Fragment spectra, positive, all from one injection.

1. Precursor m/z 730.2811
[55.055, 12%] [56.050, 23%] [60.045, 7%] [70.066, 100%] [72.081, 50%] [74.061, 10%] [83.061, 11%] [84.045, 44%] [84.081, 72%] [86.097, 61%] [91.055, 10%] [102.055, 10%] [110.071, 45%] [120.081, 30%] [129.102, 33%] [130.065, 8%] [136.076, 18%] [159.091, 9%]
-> Low-mass fragments fit 159.091 C10H11N2+, 130.065 C9H8N+, 120.081 C8H10N+, 110.071 C5H8N3+, 102.055 C4H8NO2+, 91.055 C7H7+, 86.097 C5H12N+, 84.081 C5H10N+, 84.045 C4H6NO+, 83.061 C4H7N2+, 74.061 C3H8NO+, 72.081 C4H10N+, 70.066 C4H8N+, 60.045 C2H6NO+, 56.050 C3H6N+, 55.055 C4H7+. Commonly read as 120.081 (phenylalanine immonium), 110.071 (histidine immonium), 86.097 (leucine or isoleucine immonium), though other structures fit. Observed at 2.5 min.

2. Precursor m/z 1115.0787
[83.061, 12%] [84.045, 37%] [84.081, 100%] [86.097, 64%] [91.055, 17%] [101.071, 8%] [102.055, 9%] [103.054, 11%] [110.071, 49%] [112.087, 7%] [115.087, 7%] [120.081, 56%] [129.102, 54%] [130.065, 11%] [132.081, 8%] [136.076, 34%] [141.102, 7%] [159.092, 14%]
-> Low-mass fragments fit 159.092 C10H11N2+, 132.081 C9H10N+, 130.065 C9H8N+, 120.081 C8H10N+, 115.087 C5H11N2O+, 112.087 C5H10N3+, 110.071 C5H8N3+, 103.054 C8H7+, 102.055 C4H8NO2+, 101.071 C4H9N2O+, 91.055 C7H7+, 86.097 C5H12N+, 84.081 C5H10N+, 84.045 C4H6NO+, 83.061 C4H7N2+. Commonly read as 120.081 (phenylalanine immonium), 110.071 (histidine immonium), 91.055 (benzyl or tropylium), though other structures fit. Observed at 2.5 min.

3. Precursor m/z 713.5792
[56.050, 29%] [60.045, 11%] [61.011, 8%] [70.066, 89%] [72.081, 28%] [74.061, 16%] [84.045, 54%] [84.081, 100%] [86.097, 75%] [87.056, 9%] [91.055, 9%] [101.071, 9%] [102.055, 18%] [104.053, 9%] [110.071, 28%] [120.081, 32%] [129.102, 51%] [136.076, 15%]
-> Low-mass fragments fit 120.081 C8H10N+, 110.071 C5H8N3+, 102.055 C4H8NO2+, 101.071 C4H9N2O+, 91.055 C7H7+, 87.056 C3H7N2O+, 86.097 C5H12N+, 84.081 C5H10N+, 84.045 C4H6NO+, 74.061 C3H8NO+, 72.081 C4H10N+, 70.066 C4H8N+, 60.045 C2H6NO+, 56.050 C3H6N+. Commonly read as 120.081 (phenylalanine immonium), 110.071 (histidine immonium), 84.081 (lysine or pipecolate immonium), though other structures fit. Observed at 5.8 min.

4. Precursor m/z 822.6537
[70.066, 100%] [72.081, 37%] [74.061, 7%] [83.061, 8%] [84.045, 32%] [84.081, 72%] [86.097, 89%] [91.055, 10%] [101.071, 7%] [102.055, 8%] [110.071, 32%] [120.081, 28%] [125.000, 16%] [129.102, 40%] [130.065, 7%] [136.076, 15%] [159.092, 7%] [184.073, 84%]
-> Low-mass fragments fit 159.092 C10H11N2+, 130.065 C9H8N+, 120.081 C8H10N+, 110.071 C5H8N3+, 102.055 C4H8NO2+, 101.071 C4H9N2O+, 91.055 C7H7+, 86.097 C5H12N+, 84.081 C5H10N+, 84.045 C4H6NO+, 83.061 C4H7N2+, 74.061 C3H8NO+, 72.081 C4H10N+, 70.066 C4H8N+. Commonly read as 120.081 (phenylalanine immonium), 110.071 (histidine immonium), 84.081 (lysine or pipecolate immonium), though other structures fit. Observed at 5.7 min.

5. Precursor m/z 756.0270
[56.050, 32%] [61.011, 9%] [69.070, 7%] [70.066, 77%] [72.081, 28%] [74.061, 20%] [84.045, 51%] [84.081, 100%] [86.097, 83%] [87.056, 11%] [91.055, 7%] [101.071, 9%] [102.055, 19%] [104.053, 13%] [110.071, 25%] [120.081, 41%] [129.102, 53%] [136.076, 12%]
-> Low-mass fragments fit 120.081 C8H10N+, 110.071 C5H8N3+, 102.055 C4H8NO2+, 101.071 C4H9N2O+, 91.055 C7H7+, 87.056 C3H7N2O+, 86.097 C5H12N+, 84.081 C5H10N+, 84.045 C4H6NO+, 74.061 C3H8NO+, 72.081 C4H10N+, 70.066 C4H8N+, 69.070 C5H9+, 56.050 C3H6N+. Commonly read as 120.081 (phenylalanine immonium), 110.071 (histidine immonium), 86.097 (leucine or isoleucine immonium), though other structures fit. Observed at 2.4 min.

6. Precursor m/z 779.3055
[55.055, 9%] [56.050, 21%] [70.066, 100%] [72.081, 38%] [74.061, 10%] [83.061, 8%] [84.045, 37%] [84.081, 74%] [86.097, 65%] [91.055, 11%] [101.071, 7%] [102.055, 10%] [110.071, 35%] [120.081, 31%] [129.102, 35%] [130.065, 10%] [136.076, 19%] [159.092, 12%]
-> Low-mass fragments fit 159.092 C10H11N2+, 130.065 C9H8N+, 120.081 C8H10N+, 110.071 C5H8N3+, 102.055 C4H8NO2+, 101.071 C4H9N2O+, 91.055 C7H7+, 86.097 C5H12N+, 84.081 C5H10N+, 84.045 C4H6NO+, 83.061 C4H7N2+, 74.061 C3H8NO+, 72.081 C4H10N+, 70.066 C4H8N+, 56.050 C3H6N+, 55.055 C4H7+. Commonly read as 120.081 (phenylalanine immonium), 110.071 (histidine immonium), 86.097 (leucine or isoleucine immonium), though other structures fit. Observed at 2.5 min.

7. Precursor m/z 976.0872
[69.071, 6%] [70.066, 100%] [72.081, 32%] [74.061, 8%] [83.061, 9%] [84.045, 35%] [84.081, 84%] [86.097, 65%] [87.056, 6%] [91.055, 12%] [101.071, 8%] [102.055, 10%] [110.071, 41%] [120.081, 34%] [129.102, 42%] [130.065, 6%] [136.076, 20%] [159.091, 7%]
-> Low-mass fragments fit 159.091 C10H11N2+, 130.065 C9H8N+, 120.081 C8H10N+, 110.071 C5H8N3+, 102.055 C4H8NO2+, 101.071 C4H9N2O+, 91.055 C7H7+, 87.056 C3H7N2O+, 86.097 C5H12N+, 84.081 C5H10N+, 84.045 C4H6NO+, 83.061 C4H7N2+, 74.061 C3H8NO+, 72.081 C4H10N+, 70.066 C4H8N+, 69.071 C5H9+. Commonly read as 120.081 (phenylalanine immonium), 110.071 (histidine immonium), 84.081 (lysine or pipecolate immonium), though other structures fit. Observed at 5.7 min.

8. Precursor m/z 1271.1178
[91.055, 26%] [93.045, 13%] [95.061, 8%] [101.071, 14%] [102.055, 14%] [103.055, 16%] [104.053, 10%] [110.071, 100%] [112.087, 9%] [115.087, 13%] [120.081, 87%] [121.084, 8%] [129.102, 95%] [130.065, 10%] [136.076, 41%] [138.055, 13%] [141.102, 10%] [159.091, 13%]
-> Low-mass fragments fit 159.091 C10H11N2+, 130.065 C9H8N+, 120.081 C8H10N+, 115.087 C5H11N2O+, 112.087 C5H10N3+, 110.071 C5H8N3+, 103.055 C8H7+, 102.055 C4H8NO2+, 101.071 C4H9N2O+, 95.061 C5H7N2+, 93.045 C5H5N2+, 91.055 C7H7+. Commonly read as 120.081 (phenylalanine immonium), 110.071 (histidine immonium), 91.055 (benzyl or tropylium), though other structures fit. Observed at 5.9 min.

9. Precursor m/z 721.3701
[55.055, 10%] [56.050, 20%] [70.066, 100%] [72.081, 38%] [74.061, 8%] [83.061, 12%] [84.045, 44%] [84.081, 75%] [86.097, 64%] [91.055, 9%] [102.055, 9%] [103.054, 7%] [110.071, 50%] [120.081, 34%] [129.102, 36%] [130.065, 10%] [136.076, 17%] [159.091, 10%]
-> Low-mass fragments fit 159.091 C10H11N2+, 130.065 C9H8N+, 120.081 C8H10N+, 110.071 C5H8N3+, 103.054 C8H7+, 102.055 C4H8NO2+, 91.055 C7H7+, 86.097 C5H12N+, 84.081 C5H10N+, 84.045 C4H6NO+, 83.061 C4H7N2+, 74.061 C3H8NO+, 72.081 C4H10N+, 70.066 C4H8N+, 56.050 C3H6N+, 55.055 C4H7+. Commonly read as 120.081 (phenylalanine immonium), 110.071 (histidine immonium), 86.097 (leucine or isoleucine immonium), though other structures fit. Observed at 2.5 min.

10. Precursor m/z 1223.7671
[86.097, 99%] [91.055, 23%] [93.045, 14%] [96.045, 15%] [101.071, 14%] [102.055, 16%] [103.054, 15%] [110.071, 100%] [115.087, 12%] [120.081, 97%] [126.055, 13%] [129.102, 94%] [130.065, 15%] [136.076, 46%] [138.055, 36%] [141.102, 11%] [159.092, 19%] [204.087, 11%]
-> Low-mass fragments fit 159.092 C10H11N2+, 130.065 C9H8N+, 120.081 C8H10N+, 115.087 C5H11N2O+, 110.071 C5H8N3+, 103.054 C8H7+, 102.055 C4H8NO2+, 101.071 C4H9N2O+, 96.045 C5H6NO+, 93.045 C5H5N2+, 91.055 C7H7+, 86.097 C5H12N+. Commonly read as 159.092 (tryptophan immonium), 130.065 (indole methylene), 120.081 (phenylalanine immonium), though other structures fit. Observed at 2.5 min.

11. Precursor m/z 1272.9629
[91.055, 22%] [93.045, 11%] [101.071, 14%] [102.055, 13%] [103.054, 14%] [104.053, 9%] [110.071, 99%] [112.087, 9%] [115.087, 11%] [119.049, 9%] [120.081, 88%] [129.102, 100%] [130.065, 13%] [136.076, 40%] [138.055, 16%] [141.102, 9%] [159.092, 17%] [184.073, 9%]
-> Low-mass fragments fit 159.092 C10H11N2+, 130.065 C9H8N+, 120.081 C8H10N+, 115.087 C5H11N2O+, 112.087 C5H10N3+, 110.071 C5H8N3+, 103.054 C8H7+, 102.055 C4H8NO2+, 101.071 C4H9N2O+, 93.045 C5H5N2+, 91.055 C7H7+. Commonly read as 159.092 (tryptophan immonium), 120.081 (phenylalanine immonium), 110.071 (histidine immonium), though other structures fit. Observed at 5.9 min.

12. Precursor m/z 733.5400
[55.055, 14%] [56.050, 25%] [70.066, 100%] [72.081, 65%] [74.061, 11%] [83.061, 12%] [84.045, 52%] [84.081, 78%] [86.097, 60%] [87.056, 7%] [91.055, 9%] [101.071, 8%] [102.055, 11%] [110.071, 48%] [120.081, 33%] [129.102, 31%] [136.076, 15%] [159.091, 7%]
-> Low-mass fragments fit 159.091 C10H11N2+, 120.081 C8H10N+, 110.071 C5H8N3+, 102.055 C4H8NO2+, 101.071 C4H9N2O+, 91.055 C7H7+, 87.056 C3H7N2O+, 86.097 C5H12N+, 84.081 C5H10N+, 84.045 C4H6NO+, 83.061 C4H7N2+, 74.061 C3H8NO+, 72.081 C4H10N+, 70.066 C4H8N+, 56.050 C3H6N+, 55.055 C4H7+. Commonly read as 120.081 (phenylalanine immonium), 110.071 (histidine immonium), 86.097 (leucine or isoleucine immonium), though other structures fit. Observed at 2.4 min.

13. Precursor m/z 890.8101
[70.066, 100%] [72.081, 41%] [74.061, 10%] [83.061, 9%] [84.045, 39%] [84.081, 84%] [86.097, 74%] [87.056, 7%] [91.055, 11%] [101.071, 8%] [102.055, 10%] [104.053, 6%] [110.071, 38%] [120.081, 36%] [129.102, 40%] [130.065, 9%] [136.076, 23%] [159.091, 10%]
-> Low-mass fragments fit 159.091 C10H11N2+, 130.065 C9H8N+, 120.081 C8H10N+, 110.071 C5H8N3+, 102.055 C4H8NO2+, 101.071 C4H9N2O+, 91.055 C7H7+, 87.056 C3H7N2O+, 86.097 C5H12N+, 84.081 C5H10N+, 84.045 C4H6NO+, 83.061 C4H7N2+, 74.061 C3H8NO+, 72.081 C4H10N+, 70.066 C4H8N+. Commonly read as 120.081 (phenylalanine immonium), 110.071 (histidine immonium), 86.097 (leucine or isoleucine immonium), though other structures fit. Observed at 2.5 min.

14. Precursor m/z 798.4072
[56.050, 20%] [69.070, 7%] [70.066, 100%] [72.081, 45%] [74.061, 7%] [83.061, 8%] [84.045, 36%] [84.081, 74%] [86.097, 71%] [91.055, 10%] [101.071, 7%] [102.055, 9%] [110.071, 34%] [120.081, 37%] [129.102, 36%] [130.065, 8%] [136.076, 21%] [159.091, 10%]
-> Low-mass fragments fit 159.091 C10H11N2+, 130.065 C9H8N+, 120.081 C8H10N+, 110.071 C5H8N3+, 102.055 C4H8NO2+, 101.071 C4H9N2O+, 91.055 C7H7+, 86.097 C5H12N+, 84.081 C5H10N+, 84.045 C4H6NO+, 83.061 C4H7N2+, 74.061 C3H8NO+, 72.081 C4H10N+, 70.066 C4H8N+, 69.070 C5H9+, 56.050 C3H6N+. Commonly read as 120.081 (phenylalanine immonium), 110.071 (histidine immonium), 86.097 (leucine or isoleucine immonium), though other structures fit. Observed at 2.5 min.

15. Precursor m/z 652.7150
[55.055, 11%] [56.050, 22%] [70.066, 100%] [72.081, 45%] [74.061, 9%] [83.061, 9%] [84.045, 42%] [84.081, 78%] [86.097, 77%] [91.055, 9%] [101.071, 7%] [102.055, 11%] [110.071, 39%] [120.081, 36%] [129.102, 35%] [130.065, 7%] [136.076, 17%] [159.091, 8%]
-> Low-mass fragments fit 159.091 C10H11N2+, 130.065 C9H8N+, 120.081 C8H10N+, 110.071 C5H8N3+, 102.055 C4H8NO2+, 101.071 C4H9N2O+, 91.055 C7H7+, 86.097 C5H12N+, 84.081 C5H10N+, 84.045 C4H6NO+, 83.061 C4H7N2+, 74.061 C3H8NO+, 72.081 C4H10N+, 70.066 C4H8N+, 56.050 C3H6N+, 55.055 C4H7+. Commonly read as 120.081 (phenylalanine immonium), 110.071 (histidine immonium), 86.097 (leucine or isoleucine immonium), though other structures fit. Observed at 2.5 min.

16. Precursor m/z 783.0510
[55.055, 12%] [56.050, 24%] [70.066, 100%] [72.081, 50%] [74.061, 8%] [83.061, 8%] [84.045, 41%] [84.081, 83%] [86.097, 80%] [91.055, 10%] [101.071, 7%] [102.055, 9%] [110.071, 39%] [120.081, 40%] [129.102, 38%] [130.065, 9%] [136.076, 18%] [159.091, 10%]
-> Low-mass fragments fit 159.091 C10H11N2+, 130.065 C9H8N+, 120.081 C8H10N+, 110.071 C5H8N3+, 102.055 C4H8NO2+, 101.071 C4H9N2O+, 91.055 C7H7+, 86.097 C5H12N+, 84.081 C5H10N+, 84.045 C4H6NO+, 83.061 C4H7N2+, 74.061 C3H8NO+, 72.081 C4H10N+, 70.066 C4H8N+, 56.050 C3H6N+, 55.055 C4H7+. Commonly read as 120.081 (phenylalanine immonium), 110.071 (histidine immonium), 86.097 (leucine or isoleucine immonium), though other structures fit. Observed at 2.5 min.

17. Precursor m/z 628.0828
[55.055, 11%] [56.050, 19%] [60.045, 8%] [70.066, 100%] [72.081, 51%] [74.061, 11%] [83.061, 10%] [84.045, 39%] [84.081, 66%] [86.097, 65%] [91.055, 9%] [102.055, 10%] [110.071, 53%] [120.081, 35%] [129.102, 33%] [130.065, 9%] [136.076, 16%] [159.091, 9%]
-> Low-mass fragments fit 159.091 C10H11N2+, 130.065 C9H8N+, 120.081 C8H10N+, 110.071 C5H8N3+, 102.055 C4H8NO2+, 91.055 C7H7+, 86.097 C5H12N+, 84.081 C5H10N+, 84.045 C4H6NO+, 83.061 C4H7N2+, 74.061 C3H8NO+, 72.081 C4H10N+, 70.066 C4H8N+, 60.045 C2H6NO+, 56.050 C3H6N+, 55.055 C4H7+. Commonly read as 120.081 (phenylalanine immonium), 110.071 (histidine immonium), 84.081 (lysine or pipecolate immonium), though other structures fit. Observed at 2.5 min.

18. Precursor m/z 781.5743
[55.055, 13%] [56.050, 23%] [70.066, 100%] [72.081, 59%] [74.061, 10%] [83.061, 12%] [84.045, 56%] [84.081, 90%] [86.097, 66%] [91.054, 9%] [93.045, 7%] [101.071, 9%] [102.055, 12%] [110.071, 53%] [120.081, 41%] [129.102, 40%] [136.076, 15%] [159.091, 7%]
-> Low-mass fragments fit 159.091 C10H11N2+, 120.081 C8H10N+, 110.071 C5H8N3+, 102.055 C4H8NO2+, 101.071 C4H9N2O+, 93.045 C5H5N2+, 91.054 C7H7+, 86.097 C5H12N+, 84.081 C5H10N+, 84.045 C4H6NO+, 83.061 C4H7N2+, 74.061 C3H8NO+, 72.081 C4H10N+, 70.066 C4H8N+, 56.050 C3H6N+, 55.055 C4H7+. Commonly read as 120.081 (phenylalanine immonium), 110.071 (histidine immonium), 86.097 (leucine or isoleucine immonium), though other structures fit. Observed at 2.4 min.

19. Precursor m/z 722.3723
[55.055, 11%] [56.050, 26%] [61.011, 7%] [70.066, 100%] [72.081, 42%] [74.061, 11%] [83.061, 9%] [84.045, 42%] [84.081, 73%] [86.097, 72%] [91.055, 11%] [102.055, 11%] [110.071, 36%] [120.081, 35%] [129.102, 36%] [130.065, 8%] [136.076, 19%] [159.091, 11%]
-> Low-mass fragments fit 159.091 C10H11N2+, 130.065 C9H8N+, 120.081 C8H10N+, 110.071 C5H8N3+, 102.055 C4H8NO2+, 91.055 C7H7+, 86.097 C5H12N+, 84.081 C5H10N+, 84.045 C4H6NO+, 83.061 C4H7N2+, 74.061 C3H8NO+, 72.081 C4H10N+, 70.066 C4H8N+, 56.050 C3H6N+, 55.055 C4H7+. Commonly read as 120.081 (phenylalanine immonium), 110.071 (histidine immonium), 86.097 (leucine or isoleucine immonium), though other structures fit. Observed at 2.5 min.

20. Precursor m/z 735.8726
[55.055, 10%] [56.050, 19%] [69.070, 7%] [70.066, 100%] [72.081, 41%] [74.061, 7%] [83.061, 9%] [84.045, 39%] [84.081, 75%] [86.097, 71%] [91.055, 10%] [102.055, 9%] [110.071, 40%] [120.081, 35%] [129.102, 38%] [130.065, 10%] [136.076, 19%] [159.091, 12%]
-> Low-mass fragments fit 159.091 C10H11N2+, 130.065 C9H8N+, 120.081 C8H10N+, 110.071 C5H8N3+, 102.055 C4H8NO2+, 91.055 C7H7+, 86.097 C5H12N+, 84.081 C5H10N+, 84.045 C4H6NO+, 83.061 C4H7N2+, 74.061 C3H8NO+, 72.081 C4H10N+, 70.066 C4H8N+, 69.070 C5H9+, 56.050 C3H6N+, 55.055 C4H7+. Commonly read as 120.081 (phenylalanine immonium), 110.071 (histidine immonium), 86.097 (leucine or isoleucine immonium), though other structures fit. Observed at 2.5 min.

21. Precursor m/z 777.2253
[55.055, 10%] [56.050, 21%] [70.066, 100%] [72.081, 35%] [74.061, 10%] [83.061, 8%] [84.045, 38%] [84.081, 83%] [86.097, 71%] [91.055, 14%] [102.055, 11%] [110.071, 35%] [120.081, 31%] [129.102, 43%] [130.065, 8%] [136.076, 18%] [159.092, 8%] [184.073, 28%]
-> Low-mass fragments fit 159.092 C10H11N2+, 130.065 C9H8N+, 120.081 C8H10N+, 110.071 C5H8N3+, 102.055 C4H8NO2+, 91.055 C7H7+, 86.097 C5H12N+, 84.081 C5H10N+, 84.045 C4H6NO+, 83.061 C4H7N2+, 74.061 C3H8NO+, 72.081 C4H10N+, 70.066 C4H8N+, 56.050 C3H6N+, 55.055 C4H7+. Commonly read as 120.081 (phenylalanine immonium), 110.071 (histidine immonium), 84.081 (lysine or pipecolate immonium), though other structures fit. Observed at 5.8 min.

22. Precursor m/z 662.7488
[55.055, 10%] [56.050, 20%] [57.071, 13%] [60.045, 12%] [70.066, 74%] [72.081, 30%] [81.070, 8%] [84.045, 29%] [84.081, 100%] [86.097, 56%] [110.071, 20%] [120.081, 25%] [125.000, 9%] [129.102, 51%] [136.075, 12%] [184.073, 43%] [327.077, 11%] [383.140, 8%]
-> Low-mass fragments fit 120.081 C8H10N+, 110.071 C5H8N3+, 86.097 C5H12N+, 84.081 C5H10N+, 84.045 C4H6NO+, 81.070 C6H9+, 72.081 C4H10N+, 70.066 C4H8N+, 60.045 C2H6NO+, 57.071 C4H9+, 56.050 C3H6N+, 55.055 C4H7+. Commonly read as 120.081 (phenylalanine immonium), 110.071 (histidine immonium), 84.081 (lysine or pipecolate immonium), though other structures fit. Observed at 5.8 min.

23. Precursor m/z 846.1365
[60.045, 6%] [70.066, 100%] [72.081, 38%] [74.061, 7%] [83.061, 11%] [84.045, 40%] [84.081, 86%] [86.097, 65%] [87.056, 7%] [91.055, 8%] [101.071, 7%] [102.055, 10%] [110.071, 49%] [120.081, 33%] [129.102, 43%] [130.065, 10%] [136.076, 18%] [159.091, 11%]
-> Low-mass fragments fit 159.091 C10H11N2+, 130.065 C9H8N+, 120.081 C8H10N+, 110.071 C5H8N3+, 102.055 C4H8NO2+, 101.071 C4H9N2O+, 91.055 C7H7+, 87.056 C3H7N2O+, 86.097 C5H12N+, 84.081 C5H10N+, 84.045 C4H6NO+, 83.061 C4H7N2+, 74.061 C3H8NO+, 72.081 C4H10N+, 70.066 C4H8N+, 60.045 C2H6NO+. Commonly read as 120.081 (phenylalanine immonium), 110.071 (histidine immonium), 86.097 (leucine or isoleucine immonium), though other structures fit. Observed at 2.5 min.

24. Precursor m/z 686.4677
[55.055, 14%] [C4H7+] [56.050, 23%] [C3H6N+] [70.066, 100%] [C4H8N+] [72.081, 54%] [C4H10N+] [74.061, 11%] [C3H8NO+] [83.061, 11%] [C4H7N2+] [84.045, 48%] [C4H6NO+] [84.081, 68%] [C5H10N+] [86.097, 59%] [C5H12N+] [87.056, 7%] [C3H7N2O+] [91.055, 9%] [C7H7+] [102.055, 10%] [C4H8NO2+] [110.071, 46%] [C5H8N3+] [120.081, 34%] [C8H10N+] [129.102, 29%] [C6H13N2O+] [130.065, 7%] [C9H8N+] [136.076, 17%] [C8H10NO+] [159.091, 9%] [C10H11N2+]
-> Tentative composition C34H64N5O9+. Confidence 0.75. Observed at 2.4 min.

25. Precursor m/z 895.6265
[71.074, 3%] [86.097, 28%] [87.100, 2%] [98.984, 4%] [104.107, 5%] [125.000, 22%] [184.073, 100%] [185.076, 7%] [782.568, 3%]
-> Low-mass fragments fit 104.107 C5H14NO+, 86.097 C5H12N+. Observed at 3.9 min.

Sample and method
Organism or sample type: Mus musculus
Instrument: Q Exactive Plus
Time: 17 days after infection
Material: oesophagus
Strain: C3H/HeJ
Method: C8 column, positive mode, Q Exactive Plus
Treatment: infected, vehicle (water)
Health: acute Chagas disease
Study: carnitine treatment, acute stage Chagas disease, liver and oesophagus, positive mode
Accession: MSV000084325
